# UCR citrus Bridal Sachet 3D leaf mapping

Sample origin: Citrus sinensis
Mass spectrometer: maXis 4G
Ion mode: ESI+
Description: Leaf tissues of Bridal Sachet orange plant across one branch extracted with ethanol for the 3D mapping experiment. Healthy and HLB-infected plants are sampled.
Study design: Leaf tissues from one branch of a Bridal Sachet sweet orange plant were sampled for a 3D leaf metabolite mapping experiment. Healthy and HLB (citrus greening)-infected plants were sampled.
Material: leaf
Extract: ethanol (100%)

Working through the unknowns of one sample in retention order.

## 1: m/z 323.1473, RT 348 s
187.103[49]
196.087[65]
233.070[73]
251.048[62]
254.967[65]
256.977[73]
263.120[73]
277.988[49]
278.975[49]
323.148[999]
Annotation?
Composition C15H24NaO6+; not identified further. Another ion of the same compound would help confirm this.

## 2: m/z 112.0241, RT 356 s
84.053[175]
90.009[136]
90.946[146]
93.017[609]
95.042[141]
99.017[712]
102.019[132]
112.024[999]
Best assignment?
Low-mass fragments fit 99.017 C3H3N2O2+. Formula: undetermined. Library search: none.

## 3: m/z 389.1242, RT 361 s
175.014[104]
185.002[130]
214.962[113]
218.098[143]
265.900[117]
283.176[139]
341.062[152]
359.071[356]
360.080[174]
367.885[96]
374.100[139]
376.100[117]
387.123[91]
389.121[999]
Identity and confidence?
Tentative composition C20H21O8+.
